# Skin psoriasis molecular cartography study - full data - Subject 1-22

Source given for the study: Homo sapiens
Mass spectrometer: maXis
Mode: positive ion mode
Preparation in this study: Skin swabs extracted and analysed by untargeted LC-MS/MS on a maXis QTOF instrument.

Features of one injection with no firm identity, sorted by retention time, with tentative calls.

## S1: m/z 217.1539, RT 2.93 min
93.071[7] 95.086[39][C7H11+] 113.096[41][C7H13O+] 121.101[12][C9H13+ (loss of CH8N2O3)] 139.111[68][C9H15O+ (loss of CH6N2O2)] 157.122[100][C9H17O2+ (loss of CH4N2O)] 165.092[7] 183.099[9] 199.062[10] 217.154[27][C10H21N2O3+ precursor]
ID: Tentative composition C10H21N2O3+.

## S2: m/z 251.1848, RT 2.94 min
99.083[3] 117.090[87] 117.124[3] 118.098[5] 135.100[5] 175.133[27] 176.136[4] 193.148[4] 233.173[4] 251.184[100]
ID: Formula candidates: C12H27O5+, score 0.86. If right, neutral C12H26O5, [M+H]+. Under C12H27O5+: main product ions: 233.173 C12H25O4+, 175.133 C9H19O3+, 135.100 C6H15O3+, 117.090 C6H13O2+. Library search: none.

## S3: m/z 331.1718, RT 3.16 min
105.031[1] 149.060[13][C9H9O2+] 237.088[2] 259.149[2][C11H24NaO5+ (loss of C3H4O2)] 273.165[5][C12H26NaO5+ (loss of C2H2O2)] 295.187[2] 311.131[1] 315.085[2] 329.197[2] 331.172[100][C14H28NaO7+ precursor]
ID: Likely formula C14H28O7 ([M+Na]+, ion C14H28NaO7+). This ion alone may not settle the call.

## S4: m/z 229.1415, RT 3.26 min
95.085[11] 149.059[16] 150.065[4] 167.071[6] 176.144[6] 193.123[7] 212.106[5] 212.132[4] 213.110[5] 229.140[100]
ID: Fragments with one fitting formula: 95.085 C7H11+. Formula candidates: C12H21O4+, score 0.21. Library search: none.

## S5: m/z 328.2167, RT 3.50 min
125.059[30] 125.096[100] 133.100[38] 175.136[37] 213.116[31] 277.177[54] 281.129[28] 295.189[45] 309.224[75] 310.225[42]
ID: Formula: undetermined. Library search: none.

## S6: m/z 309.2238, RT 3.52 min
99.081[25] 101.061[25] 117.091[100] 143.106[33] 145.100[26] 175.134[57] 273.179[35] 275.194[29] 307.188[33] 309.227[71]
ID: Fragments with one fitting formula: 99.081 C6H11O+. Formula: undetermined. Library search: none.

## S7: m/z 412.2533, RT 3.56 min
103.039[36][C4H7O3+] 143.106[17][C8H15O2+] 297.154[29][C12H25O8+] 337.185[16][C15H29O8+ (loss of C3H9NO)] 377.270[17] 395.228[52][C18H35O9+ (loss of NH3)] 395.277[15] 396.232[19] 397.273[14] 412.254[100][C18H38NO9+ precursor]
ID: Likely formula C18H34O9 ([M+NH4]+, ion C18H38NO9+). A better scan would help confirm this.

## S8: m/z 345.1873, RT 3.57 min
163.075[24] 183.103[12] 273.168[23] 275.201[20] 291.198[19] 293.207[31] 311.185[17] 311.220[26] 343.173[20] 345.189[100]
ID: Tentative composition C15H30NaO7+. A better scan would help confirm this.

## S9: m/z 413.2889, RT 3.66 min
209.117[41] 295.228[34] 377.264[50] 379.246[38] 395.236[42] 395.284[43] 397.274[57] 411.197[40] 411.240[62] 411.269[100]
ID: Tentative composition C23H41O6+. Some main peaks are unassigned, so the spectrum may be mixed.

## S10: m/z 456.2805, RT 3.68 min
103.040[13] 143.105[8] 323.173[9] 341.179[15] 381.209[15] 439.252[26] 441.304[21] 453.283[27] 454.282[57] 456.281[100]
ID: Mass differences fit NH3 to 439.252. Formula: undetermined. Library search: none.

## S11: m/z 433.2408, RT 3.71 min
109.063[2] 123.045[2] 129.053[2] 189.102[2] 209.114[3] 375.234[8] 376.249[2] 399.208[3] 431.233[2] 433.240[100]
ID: Formula: undetermined. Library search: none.

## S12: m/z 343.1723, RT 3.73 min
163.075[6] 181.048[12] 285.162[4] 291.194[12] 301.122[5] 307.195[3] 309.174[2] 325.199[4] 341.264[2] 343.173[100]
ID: The ion is C15H28NaO7+. This ion alone may not settle the call.

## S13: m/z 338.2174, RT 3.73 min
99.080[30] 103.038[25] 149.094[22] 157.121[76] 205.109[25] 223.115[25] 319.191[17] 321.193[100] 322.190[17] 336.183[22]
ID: The ion is C15H32NO7+. A better scan would help confirm this.

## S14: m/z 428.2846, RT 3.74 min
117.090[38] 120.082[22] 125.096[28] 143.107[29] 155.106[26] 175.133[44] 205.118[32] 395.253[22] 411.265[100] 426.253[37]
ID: The ion is C19H42NO9+. A better scan would help confirm this. Some main peaks are unassigned, so the spectrum may be mixed.

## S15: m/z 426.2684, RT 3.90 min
103.038[15][C4H7O3+] 123.044[23][C7H7O2+] 157.121[43][C9H17O2+] 207.118[11] 235.118[29][C10H19O6+] 253.129[45][C10H21O7+] 275.124[20] 409.241[36][C19H37O9+ (loss of NH3)] 411.292[34] 426.270[100][C19H40NO9+ precursor]
ID: Likely formula C19H36O9 ([M+NH4]+, ion C19H40NO9+).
Possible structures for C19H36O9 [M+NH4]+ (probability): C=CCOCC(C)OCC(C)OCCOCCOCCOCCOCC(=O)O (in silico), p=0.21; other, p=0.79

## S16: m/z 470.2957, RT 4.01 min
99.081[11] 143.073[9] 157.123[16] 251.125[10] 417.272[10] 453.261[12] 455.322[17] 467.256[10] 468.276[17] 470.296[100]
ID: The ion is C21H44NO10+. A better scan would help confirm this.

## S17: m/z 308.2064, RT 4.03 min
99.044[18][C5H7O2+] 99.079[17][C6H11O+] 115.074[16][C6H11O2+] 117.053[15][C5H9O3+] 125.097[8] 157.122[100][C9H17O2+] 158.126[14] 209.155[9][C13H21O2+ (loss of CH9NO4)] 291.181[65][C14H27O6+ (loss of NH3)] 292.199[9]
ID: Likely formula C14H26O6 ([M+NH4]+, ion C14H30NO6+). A better scan would help confirm this.

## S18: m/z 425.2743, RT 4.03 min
117.055[58][C5H9O3+] 117.091[100][C6H13O2+] 175.097[21][C8H15O4+] 175.133[47][C9H19O3+] 209.077[50] 275.127[24] 351.212[21] 388.204[22] 423.207[51] 425.274[44][C20H41O9+ precursor]
ID: Likely formula C20H40O9 ([M+H]+, ion C20H41O9+). A better scan would help confirm this.
Possible structures for C20H40O9 [M+H]+ (probability): CC(O)COC(C)COC(C)COC(C)COC(C)COC(C)COCC(=O)O (in silico), p=0.12; other, p=0.88

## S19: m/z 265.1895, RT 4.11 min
95.085[22][C7H11+] 110.096[33][C7H12N+] 131.085[27][C10H11+] 145.100[32] 153.102[35][C8H13N2O+] 161.130[38] 187.147[100][C14H19+ (loss of CH6N2O2)] 205.157[35] 222.184[84][C14H24NO+ (loss of HNCO)] 265.193[73][C15H25N2O2+ precursor]
ID: The ion is C15H25N2O2+. A better scan would help confirm this.

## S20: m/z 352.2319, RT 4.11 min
99.044[11][C5H7O2+] 99.081[14][C6H11O+] 157.122[100][C9H17O2+] 209.120[10] 215.161[14] 333.206[21] 334.204[19] 335.215[22] 336.214[15] 350.204[20]
ID: Likely formula C16H30O7 ([M+NH4]+, ion C16H34NO7+). A better scan would help confirm this.

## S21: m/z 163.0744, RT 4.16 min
105.033[53][C7H5O+ (loss of C3H6O)] 106.034[2] 107.052[1] 119.082[1] 126.101[2] 128.092[2] 131.048[3][C9H7O+ (loss of CH4O)] 145.100[4] 145.148[1] 163.075[100][C10H11O2+ precursor]
ID: Tentative composition C10H11O2+. A better scan would help confirm this.
Possible structures (probability): Allyl benzoate, C=CCOC(=O)c1ccccc1 as [M+H]+, p=0.30; Benzoylacetone, CC(=O)CC(=O)c1ccccc1 as [M+H]+, p=0.09; 3-hydroxypropyl benzoate, O=C(OCCCO)c1ccccc1 as [M+H-H2O]+, p=0.05; other, p=0.56

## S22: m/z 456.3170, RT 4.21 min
103.075[7][C5H11O2+] 117.092[6][C6H13O2+] 131.070[100][C6H11O3+] 132.073[8] 189.111[24][C9H17O4+] 247.153[14][C12H23O5+] 305.192[7] 439.290[99][C21H43O9+ (loss of NH3)] 440.296[27] 456.319[26][C21H46NO9+ precursor]
ID: Likely formula C21H42O9 ([M+NH4]+, ion C21H46NO9+).
Possible structures for C21H42O9 [M+NH4]+ (probability): CC(O)COC(C)COC(C)COC(C)COC(C)COC(C)COC(C)C(=O)O (in silico), p=0.19; CC(O)COC(C)COC(C)COC(C)COC(C)COC(C)COCCC(=O)O, p=0.04; other, p=0.77

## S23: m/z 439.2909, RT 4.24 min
117.090[34][C6H13O2+] 131.070[100][C6H11O3+] 157.122[28][C9H17O2+] 175.133[28][C9H19O3+] 189.111[16][C9H17O4+] 247.153[12][C12H23O5+] 423.259[12][C20H39O9+ (loss of CH4)] 425.311[79] 437.286[12] 439.289[20][C21H43O9+ precursor]
ID: Likely formula C21H42O9 ([M+H]+, ion C21H43O9+).
Possible structures for C21H42O9 [M+H]+ (probability): CC(O)COC(C)COC(C)COC(C)COC(C)COC(C)COCCC(=O)O, p=0.10; CC(O)COC(C)COC(C)COC(C)COC(C)COC(C)COC(C)C(=O)O (in silico), p=0.08; other, p=0.82

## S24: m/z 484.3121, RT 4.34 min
117.055[100][C5H9O3+] 117.092[27][C6H13O2+] 157.121[27][C9H17O2+] 175.097[20][C8H15O4+] 175.133[20][C9H19O3+] 233.141[17][C14H19NO2+•] 293.157[9][C13H25O7+] 311.165[10] 449.282[8] 484.311[45][C22H46NO10+ precursor]
ID: Likely formula C22H42O10 ([M+NH4]+, ion C22H46NO10+). A better scan would help confirm this.

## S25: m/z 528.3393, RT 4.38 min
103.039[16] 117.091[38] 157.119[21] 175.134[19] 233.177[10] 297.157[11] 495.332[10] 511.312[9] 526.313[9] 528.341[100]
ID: Tentative composition C24H50NO11+. A better scan would help confirm this.

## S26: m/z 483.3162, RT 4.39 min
99.082[17] 117.054[100][C5H9O3+] 117.090[77][C6H13O2+] 157.120[20] 167.068[14] 175.094[32] 175.132[53][C9H19O3+] 233.175[32][C12H25O4+] 309.193[15] 481.277[63]
ID: Likely formula C23H46O10 ([M+H]+, ion C23H47O10+). A better scan would help confirm this.
Possible structures for C23H46O10 [M+H]+ (probability): CC(O)COC(C)COC(C)COC(C)COC(C)COC(C)COC(C)COCC(=O)O (in silico), p=0.06; CC(CO)OCC(C)OCC(C)OCC(C)OCC(C)OCC(C)OCC(C)OCC(=O)O (in silico), p=0.04; other, p=0.90

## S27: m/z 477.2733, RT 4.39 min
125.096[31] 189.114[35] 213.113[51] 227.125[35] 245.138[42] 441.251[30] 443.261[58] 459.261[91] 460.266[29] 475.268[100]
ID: Mass differences fit H2O to 459.261, 2 H2O to 441.251. Formula: undetermined. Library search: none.

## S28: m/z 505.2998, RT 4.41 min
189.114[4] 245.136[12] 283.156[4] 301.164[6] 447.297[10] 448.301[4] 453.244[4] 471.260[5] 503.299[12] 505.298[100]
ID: Tentative composition C23H46NaO10+. This ion alone may not settle the call.

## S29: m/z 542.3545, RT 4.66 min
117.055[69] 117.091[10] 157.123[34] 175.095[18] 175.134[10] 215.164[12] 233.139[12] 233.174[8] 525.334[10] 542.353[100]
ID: Fragments with one fitting formula: 117.055 C5H9O3+. Formula: undetermined. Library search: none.

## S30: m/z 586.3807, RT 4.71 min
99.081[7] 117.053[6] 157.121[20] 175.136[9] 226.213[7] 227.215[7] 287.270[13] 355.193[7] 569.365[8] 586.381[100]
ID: Fragments with one fitting formula: 117.053 C5H9O3+, 99.081 C6H11O+. Formula: undetermined. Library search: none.

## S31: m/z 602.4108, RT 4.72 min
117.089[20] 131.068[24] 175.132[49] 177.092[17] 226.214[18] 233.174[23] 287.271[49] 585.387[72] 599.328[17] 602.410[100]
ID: Mass differences fit NH3 to 585.387. Formula: undetermined. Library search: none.

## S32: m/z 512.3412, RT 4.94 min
117.092[15][C6H13O2+] 145.100[7] 157.121[59][C9H17O2+] 158.126[7] 205.105[7] 215.165[21][C12H23O3+] 233.173[7][C12H25O4+] 479.339[11] 495.318[16][C24H47O10+ (loss of NH3)] 512.342[100][C24H50NO10+ precursor]
ID: Likely formula C24H46O10 ([M+NH4]+, ion C24H50NO10+).

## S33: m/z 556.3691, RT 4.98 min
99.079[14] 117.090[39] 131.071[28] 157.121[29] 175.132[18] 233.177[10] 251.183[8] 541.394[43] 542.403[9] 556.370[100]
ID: Formula: undetermined. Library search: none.

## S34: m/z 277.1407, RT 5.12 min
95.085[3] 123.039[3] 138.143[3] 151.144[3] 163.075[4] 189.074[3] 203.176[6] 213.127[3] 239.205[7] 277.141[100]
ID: Tentative composition C14H22NaO4+.
